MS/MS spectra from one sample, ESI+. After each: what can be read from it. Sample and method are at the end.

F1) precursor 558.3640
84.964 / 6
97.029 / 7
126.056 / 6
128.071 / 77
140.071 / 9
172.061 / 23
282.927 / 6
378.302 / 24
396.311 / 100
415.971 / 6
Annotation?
By mass alone: 140.071 C7H10NO2+, 128.071 C6H10NO2+, 97.029 C5H5O2+. Formula: undetermined. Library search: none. It comes off at 379 s.

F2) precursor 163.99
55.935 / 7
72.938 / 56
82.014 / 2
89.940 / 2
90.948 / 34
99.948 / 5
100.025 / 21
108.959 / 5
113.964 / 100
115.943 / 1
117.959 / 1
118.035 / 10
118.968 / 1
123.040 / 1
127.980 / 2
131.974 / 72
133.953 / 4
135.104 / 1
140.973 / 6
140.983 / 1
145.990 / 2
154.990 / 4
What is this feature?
Reads as inorganic or metal-containing ion. It comes off at 496 s.

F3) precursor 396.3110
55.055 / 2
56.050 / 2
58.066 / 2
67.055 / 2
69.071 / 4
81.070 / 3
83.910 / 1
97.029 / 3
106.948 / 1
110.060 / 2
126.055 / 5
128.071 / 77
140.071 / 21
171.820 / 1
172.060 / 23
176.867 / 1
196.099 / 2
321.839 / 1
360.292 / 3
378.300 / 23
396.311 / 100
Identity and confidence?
By mass alone: 140.071 C7H10NO2+, 128.071 C6H10NO2+, 126.055 C6H8NO2+. Formula: undetermined. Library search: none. It comes off at 323 s.

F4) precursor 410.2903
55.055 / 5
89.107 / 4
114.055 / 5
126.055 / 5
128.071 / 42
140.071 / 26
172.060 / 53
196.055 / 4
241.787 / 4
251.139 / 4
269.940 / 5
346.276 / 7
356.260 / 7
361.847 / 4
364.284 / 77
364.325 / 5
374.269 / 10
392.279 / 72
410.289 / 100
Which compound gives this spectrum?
By mass alone: 140.071 C7H10NO2+, 128.071 C6H10NO2+, 126.055 C6H8NO2+, 114.055 C5H8NO2+. Formula: undetermined. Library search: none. It comes off at 312 s.

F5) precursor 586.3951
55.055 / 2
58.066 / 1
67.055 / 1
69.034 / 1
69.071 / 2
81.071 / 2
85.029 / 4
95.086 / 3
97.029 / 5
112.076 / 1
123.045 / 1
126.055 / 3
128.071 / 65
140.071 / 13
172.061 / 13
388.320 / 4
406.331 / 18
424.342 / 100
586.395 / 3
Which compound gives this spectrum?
By mass alone: 140.071 C7H10NO2+, 128.071 C6H10NO2+. Formula: undetermined. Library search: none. It comes off at 309 s.

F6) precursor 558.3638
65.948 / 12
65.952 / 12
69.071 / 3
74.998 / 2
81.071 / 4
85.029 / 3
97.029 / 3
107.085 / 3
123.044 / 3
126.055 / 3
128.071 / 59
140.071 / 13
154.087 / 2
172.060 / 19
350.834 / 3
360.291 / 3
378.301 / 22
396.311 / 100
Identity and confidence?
By mass alone: 140.071 C7H10NO2+, 128.071 C6H10NO2+. Formula: undetermined. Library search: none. It comes off at 335 s.

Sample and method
Source: Epicoccum nigrum
Mass spectrometer: Q Exactive Plus
Preparation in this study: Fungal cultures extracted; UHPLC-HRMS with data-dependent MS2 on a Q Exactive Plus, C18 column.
Method: UHPLC-HRMS ddMS2 C18 Q Exactive Plus
Title: environmental fungi dataset 01
Keywords: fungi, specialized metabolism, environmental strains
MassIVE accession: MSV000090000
